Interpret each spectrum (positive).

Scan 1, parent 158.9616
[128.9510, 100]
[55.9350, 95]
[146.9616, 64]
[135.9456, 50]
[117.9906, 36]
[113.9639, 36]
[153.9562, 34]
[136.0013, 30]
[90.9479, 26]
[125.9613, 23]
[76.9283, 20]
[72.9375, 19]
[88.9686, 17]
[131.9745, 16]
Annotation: Reads as inorganic or metal-containing ion. Estimated probability 0.80. Retention 1.3 min.

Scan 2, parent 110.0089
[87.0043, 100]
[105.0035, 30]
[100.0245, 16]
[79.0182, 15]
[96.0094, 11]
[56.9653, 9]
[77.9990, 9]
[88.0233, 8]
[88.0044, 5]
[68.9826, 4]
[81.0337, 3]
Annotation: Likely magnesium adduct ion: MgC3H4NO2+. Estimated probability 0.94. Retention 1.4 min.

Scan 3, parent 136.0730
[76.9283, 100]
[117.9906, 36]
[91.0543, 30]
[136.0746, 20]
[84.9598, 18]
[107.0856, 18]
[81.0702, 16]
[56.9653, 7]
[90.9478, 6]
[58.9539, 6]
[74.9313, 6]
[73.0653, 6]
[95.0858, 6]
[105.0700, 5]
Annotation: Composition C6H11NNaO+; not identified further. This ion alone may not settle the call. Retention 1.3 min.

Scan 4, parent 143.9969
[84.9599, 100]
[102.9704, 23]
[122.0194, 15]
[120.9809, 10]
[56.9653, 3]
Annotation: Reads as inorganic or metal-containing ion. Estimated probability 0.80. Retention 1.4 min.

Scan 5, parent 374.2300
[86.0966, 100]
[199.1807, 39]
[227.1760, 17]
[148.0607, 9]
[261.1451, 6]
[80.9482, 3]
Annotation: [M+H]+ of C17H31N3O6; a weak lead is Ile-Ile-Glu, CCC(C)C(N)C(=O)NC(C(=O)NC(CCC(=O)O)C(=O)O)C(C)CC or something close to it. Estimated probability 0.51. Retention 1.4 min.
Annotated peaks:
86.0966 = C5H12N+
148.0607 = C5H10NO4+
199.1807 = C11H23N2O+
227.1760 = C12H23N2O2+
261.1451 = C11H21N2O5+
Candidates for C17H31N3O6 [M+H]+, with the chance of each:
Ile-Ile-Glu, CCC(C)C(N)C(=O)NC(C(=O)NC(CCC(=O)O)C(=O)O)C(C)CC, p=0.16
Leu-Leu-Glu, CC(C)CC(N)C(=O)NC(CC(C)C)C(=O)NC(CCC(=O)O)C(=O)O, p=0.10
Ile-Leu-Glu, CCC(C)C(N)C(=O)NC(CC(C)C)C(=O)NC(CCC(=O)O)C(=O)O, p=0.07
Leu-Ile-Glu, CCC(C)C(NC(=O)C(N)CC(C)C)C(=O)NC(CCC(=O)O)C(=O)O, p=0.05
none of these, p=0.62

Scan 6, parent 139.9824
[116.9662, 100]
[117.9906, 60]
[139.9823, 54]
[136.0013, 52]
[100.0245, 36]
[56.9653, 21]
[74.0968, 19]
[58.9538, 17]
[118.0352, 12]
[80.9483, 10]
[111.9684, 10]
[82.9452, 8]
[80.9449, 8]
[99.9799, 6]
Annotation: Reads as inorganic or metal-containing ion. This scan alone may not settle the call. Estimated probability 0.78. Retention 1.4 min.

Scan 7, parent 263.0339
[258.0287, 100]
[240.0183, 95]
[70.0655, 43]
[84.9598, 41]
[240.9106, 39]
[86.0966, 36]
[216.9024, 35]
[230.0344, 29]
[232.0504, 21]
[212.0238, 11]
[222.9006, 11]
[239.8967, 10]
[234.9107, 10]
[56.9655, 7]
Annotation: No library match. No formula scored well. Fragments with one fitting formula: 70.0655 C4H8N+. Often a marker: 70.0655 (proline immonium); isomers are possible. Retention 1.2 min.

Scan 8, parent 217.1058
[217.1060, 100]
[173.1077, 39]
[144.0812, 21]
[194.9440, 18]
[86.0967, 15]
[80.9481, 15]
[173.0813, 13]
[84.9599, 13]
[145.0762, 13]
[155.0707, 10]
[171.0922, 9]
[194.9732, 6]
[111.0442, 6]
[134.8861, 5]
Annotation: Best ion formula, uncertain: C9H14N4NaO+. This scan alone may not settle the call. Retention 1.2 min.

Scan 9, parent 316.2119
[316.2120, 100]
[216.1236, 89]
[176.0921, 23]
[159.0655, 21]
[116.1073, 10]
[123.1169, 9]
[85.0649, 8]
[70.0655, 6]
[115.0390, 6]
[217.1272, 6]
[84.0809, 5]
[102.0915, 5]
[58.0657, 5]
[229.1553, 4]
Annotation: [M+H]+ of C16H29NO5; best candidate, uncertain: COC(=O)CCC(=O)OCCN1C(C)(C)CC(O)CC1(C)C. Estimated probability 0.64. Retention 1.2 min.
Annotated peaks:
58.0657 = C3H8N+
70.0655 = C4H8N+
84.0809 = C5H10N+
85.0649 = C5H9O+
102.0915 = C5H12NO+
115.0390 = C5H7O3+
116.1073 = C6H14NO+
123.1169 = C9H15+
159.0655 = C7H11O4+
176.0921 = C7H14NO4+
216.1236 = C10H18NO4+
316.2120 = precursor
Candidates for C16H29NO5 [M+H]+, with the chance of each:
COC(=O)CCC(=O)OCCN1C(C)(C)CC(O)CC1(C)C, p=0.64
C=C(CC(=O)OC)OOCCN1C(C)(C)CC(O)CC1(C)C, p=0.06
COC(=O)CCC(=O)OCCN1C(C)(C)CCC(O)C1(C)C, p=0.03
none of these, p=0.27

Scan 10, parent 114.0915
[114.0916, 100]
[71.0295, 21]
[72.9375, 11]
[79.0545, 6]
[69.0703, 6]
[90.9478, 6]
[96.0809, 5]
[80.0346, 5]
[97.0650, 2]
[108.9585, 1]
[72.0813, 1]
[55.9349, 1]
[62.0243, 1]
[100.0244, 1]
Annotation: Composition C6H12NO+; not identified further. Retention 1.3 min.

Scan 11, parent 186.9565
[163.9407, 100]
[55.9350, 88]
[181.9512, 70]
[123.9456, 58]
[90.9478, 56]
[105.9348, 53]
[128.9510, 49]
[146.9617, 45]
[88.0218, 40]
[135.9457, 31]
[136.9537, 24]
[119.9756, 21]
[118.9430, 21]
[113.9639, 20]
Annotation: Reads as inorganic or metal-containing ion. Estimated probability 0.80. Retention 1.2 min.

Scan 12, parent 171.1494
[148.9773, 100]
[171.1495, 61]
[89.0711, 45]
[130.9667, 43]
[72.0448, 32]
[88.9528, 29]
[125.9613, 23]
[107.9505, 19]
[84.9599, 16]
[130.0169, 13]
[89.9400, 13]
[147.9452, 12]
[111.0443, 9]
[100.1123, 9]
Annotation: Best ion formula, uncertain: C9H19N2O+. Much of the strong signal is not assigned to this ion. Retention 1.3 min.

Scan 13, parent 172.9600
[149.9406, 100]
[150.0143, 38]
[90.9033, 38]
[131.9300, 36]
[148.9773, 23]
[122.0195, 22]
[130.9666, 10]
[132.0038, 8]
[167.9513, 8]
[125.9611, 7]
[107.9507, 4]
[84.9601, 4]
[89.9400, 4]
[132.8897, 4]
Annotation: Reads as inorganic or metal-containing ion. Estimated probability 0.80. Retention 1.4 min.

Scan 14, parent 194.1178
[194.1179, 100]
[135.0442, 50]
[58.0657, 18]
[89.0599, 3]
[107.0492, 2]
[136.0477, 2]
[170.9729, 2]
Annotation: Likely formula C11H16NO2 ([M]+, ion C11H16NO2+). Estimated probability 0.88. Retention 1.3 min.
Annotated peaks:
58.0657 = C3H8N+
107.0492 = C7H7O+
135.0442 = C8H7O2+
194.1179 = precursor
Candidates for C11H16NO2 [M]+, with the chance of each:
(4-carboxyphenyl)methyl-trimethylazanium, C[N+](C)(C)Cc1ccc(C(=O)O)cc1, p=0.57
(3-carboxyphenyl)methyl-trimethylazanium, C[N+](C)(C)Cc1cccc(C(=O)O)c1, p=0.06
none of these, p=0.37

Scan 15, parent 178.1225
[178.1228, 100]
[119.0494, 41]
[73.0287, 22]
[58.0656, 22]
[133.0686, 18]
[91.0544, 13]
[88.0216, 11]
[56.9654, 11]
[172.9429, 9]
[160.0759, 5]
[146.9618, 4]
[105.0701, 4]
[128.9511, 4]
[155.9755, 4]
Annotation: Composition C11H16NO+; not identified further. Retention 1.2 min.

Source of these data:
Source given for the study: environmental samples
Mass spectrometer: Q Exactive
Preparation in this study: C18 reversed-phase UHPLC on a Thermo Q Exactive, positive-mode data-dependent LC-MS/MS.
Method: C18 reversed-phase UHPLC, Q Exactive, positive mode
Project: EMP 500 Metabolomics
